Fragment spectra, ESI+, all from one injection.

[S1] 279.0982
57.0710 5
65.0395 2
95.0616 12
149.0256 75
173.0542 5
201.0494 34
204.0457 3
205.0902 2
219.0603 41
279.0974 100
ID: Best ion formula, uncertain: C13H15N2O5+. This spectrum alone may not be enough to confirm it. Retention time: 3.7 min.

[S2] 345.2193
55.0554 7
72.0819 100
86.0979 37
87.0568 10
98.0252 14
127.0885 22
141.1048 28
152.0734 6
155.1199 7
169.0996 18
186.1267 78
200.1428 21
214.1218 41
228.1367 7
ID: Best ion formula, uncertain: C20H29N2O3+. This scan alone may not settle the call. Retention time: 3.7 min.

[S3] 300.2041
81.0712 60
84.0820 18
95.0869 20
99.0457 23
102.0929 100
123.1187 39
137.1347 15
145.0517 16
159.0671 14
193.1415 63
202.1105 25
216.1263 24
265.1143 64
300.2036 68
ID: Best ion formula, uncertain: C13H26N5O3+. This spectrum alone may not be enough to confirm it. Retention time: 3.8 min.

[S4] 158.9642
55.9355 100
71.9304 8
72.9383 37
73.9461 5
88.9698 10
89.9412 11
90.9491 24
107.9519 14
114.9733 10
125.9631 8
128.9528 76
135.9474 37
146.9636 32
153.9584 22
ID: Reads as inorganic or metal-containing ion. Estimated probability 0.80. Retention time: 3.9 min.

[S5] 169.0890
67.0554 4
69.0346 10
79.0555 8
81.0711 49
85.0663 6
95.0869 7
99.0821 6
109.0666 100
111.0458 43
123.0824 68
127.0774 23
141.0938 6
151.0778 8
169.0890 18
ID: Neutral losses: C2H2O to 127.0774, CH2O2 to 123.0824, C2H4O2 to 109.0666. No formula scored well. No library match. Retention time: 3.9 min.

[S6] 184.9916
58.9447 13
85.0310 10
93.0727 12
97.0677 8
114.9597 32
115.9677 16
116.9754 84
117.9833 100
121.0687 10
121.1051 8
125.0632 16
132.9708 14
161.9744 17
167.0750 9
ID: Reads as inorganic or metal-containing ion. Estimated probability 0.80. Retention time: 3.9 min.

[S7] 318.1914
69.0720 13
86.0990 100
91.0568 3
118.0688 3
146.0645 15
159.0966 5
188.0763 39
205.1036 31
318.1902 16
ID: Best ion formula, uncertain: C15H28NO6+. This spectrum alone may not be enough to confirm it. Much of the strong signal is not assigned to this ion. Retention time: 4.0 min.

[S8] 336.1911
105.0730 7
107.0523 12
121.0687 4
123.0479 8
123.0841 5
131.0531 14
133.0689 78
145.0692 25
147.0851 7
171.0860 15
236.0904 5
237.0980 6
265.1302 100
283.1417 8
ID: Best ion formula, uncertain: C17H26N3O4+. This scan alone may not settle the call. Much of the strong signal is not assigned to this ion. Retention time: 4.1 min.

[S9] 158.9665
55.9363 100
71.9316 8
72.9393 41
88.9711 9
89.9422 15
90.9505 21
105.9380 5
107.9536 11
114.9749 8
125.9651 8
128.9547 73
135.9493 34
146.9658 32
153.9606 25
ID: Reads as inorganic or metal-containing ion. Estimated probability 0.80. Retention time: 4.1 min.

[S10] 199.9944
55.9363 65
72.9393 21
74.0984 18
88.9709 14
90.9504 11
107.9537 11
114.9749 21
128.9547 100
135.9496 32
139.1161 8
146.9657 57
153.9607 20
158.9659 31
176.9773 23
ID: Reads as inorganic or metal-containing ion. Estimated probability 0.80. Retention time: 4.2 min.

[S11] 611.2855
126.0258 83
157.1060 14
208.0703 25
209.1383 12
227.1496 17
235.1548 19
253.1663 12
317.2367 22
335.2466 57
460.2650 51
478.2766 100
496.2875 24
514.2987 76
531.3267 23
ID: Best ion formula, uncertain: C33H40N4NaO6+. Another ion of the same compound would help confirm this. Retention time: 5.0 min.

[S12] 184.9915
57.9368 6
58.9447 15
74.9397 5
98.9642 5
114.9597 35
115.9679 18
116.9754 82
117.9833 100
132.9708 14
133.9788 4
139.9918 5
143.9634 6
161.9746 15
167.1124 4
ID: Reads as inorganic or metal-containing ion. Estimated probability 0.80. Retention time: 5.3 min.

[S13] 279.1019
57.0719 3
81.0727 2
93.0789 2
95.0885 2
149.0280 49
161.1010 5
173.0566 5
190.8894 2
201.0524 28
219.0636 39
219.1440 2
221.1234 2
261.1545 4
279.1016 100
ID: Best ion formula, uncertain: C10H19N2O5S+. This spectrum alone may not be enough to confirm it. Retention time: 5.4 min.

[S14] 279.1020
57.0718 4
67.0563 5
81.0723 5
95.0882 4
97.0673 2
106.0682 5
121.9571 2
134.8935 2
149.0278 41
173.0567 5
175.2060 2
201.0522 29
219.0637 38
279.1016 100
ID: Best ion formula, uncertain: C18H15O3+. Possibly formed in the source. Much of the strong signal is not assigned to this ion. Retention time: 6.4 min.

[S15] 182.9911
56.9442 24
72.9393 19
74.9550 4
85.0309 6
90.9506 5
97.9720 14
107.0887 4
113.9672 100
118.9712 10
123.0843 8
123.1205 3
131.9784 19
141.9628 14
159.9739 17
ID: Reads as inorganic or metal-containing ion. Estimated probability 0.80. Retention time: 6.4 min.

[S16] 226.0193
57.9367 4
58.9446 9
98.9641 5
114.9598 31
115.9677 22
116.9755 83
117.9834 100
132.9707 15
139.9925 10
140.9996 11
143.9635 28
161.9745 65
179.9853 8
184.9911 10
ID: Reads as inorganic or metal-containing ion. Estimated probability 0.80. Retention time: 6.7 min.

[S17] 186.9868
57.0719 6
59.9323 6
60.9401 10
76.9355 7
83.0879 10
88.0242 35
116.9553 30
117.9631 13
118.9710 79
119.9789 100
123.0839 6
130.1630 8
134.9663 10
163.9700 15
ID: Reads as inorganic or metal-containing ion. Estimated probability 0.80. Retention time: 7.1 min.

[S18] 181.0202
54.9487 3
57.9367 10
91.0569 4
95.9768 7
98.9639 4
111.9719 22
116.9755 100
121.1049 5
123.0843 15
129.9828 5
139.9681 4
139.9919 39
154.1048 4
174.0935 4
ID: Reads as inorganic or metal-containing ion. Estimated probability 0.80. Retention time: 7.1 min.

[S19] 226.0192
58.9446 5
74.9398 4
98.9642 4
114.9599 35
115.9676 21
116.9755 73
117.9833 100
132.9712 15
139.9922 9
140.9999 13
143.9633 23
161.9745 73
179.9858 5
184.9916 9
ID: Reads as inorganic or metal-containing ion. Estimated probability 0.80. Retention time: 7.2 min.

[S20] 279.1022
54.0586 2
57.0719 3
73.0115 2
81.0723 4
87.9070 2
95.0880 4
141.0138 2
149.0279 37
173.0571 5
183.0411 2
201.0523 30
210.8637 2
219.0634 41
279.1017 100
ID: Best ion formula, uncertain: C18H15O3+. This scan alone may not settle the call. Much of the strong signal is not assigned to this ion. Retention time: 7.2 min.

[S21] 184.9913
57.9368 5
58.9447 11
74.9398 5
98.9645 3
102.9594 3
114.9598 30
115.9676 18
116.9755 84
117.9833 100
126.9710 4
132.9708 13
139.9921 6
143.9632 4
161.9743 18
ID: Reads as inorganic or metal-containing ion. Estimated probability 0.80. Retention time: 7.3 min.

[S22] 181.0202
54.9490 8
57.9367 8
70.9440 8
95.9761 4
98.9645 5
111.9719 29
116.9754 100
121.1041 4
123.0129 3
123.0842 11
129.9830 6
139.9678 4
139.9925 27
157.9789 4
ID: Reads as inorganic or metal-containing ion. Estimated probability 0.80. Retention time: 7.6 min.

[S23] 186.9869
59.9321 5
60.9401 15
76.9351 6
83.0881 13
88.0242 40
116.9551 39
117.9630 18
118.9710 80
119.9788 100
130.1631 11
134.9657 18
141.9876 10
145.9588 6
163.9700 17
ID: Reads as inorganic or metal-containing ion. Estimated probability 0.80. Retention time: 7.6 min.

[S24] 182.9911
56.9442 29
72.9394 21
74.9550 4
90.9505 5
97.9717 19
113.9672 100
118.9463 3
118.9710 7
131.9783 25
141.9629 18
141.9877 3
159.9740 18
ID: Reads as inorganic or metal-containing ion. Estimated probability 0.80. Retention time: 7.6 min.

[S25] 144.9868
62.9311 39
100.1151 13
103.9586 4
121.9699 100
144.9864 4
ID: Reads as inorganic or metal-containing ion. Estimated probability 0.80. Retention time: 7.8 min.

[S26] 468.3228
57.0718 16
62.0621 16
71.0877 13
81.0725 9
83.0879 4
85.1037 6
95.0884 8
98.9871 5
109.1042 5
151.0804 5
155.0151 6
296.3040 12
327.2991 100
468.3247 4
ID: Candidate ion formulas, none certain: C28H42N3O3+ (24% of fragment height). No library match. Retention time: 7.9 min.

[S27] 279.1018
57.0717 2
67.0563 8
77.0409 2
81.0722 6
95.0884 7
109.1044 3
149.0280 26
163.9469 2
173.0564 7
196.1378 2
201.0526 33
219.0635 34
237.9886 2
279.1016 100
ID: Best ion formula, uncertain: C18H15O3+. This scan alone may not settle the call. Retention time: 8.5 min.

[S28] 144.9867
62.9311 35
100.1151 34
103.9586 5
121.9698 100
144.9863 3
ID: Reads as inorganic or metal-containing ion. Estimated probability 0.80. Retention time: 8.6 min.

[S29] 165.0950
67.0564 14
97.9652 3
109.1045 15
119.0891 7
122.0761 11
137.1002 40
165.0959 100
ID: Neutral losses: CO to 137.1002, CH2O2 to 119.0891. No formula scored well. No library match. Retention time: 8.7 min.

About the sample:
Organism: Mus musculus
MS platform: Q Exactive
Project: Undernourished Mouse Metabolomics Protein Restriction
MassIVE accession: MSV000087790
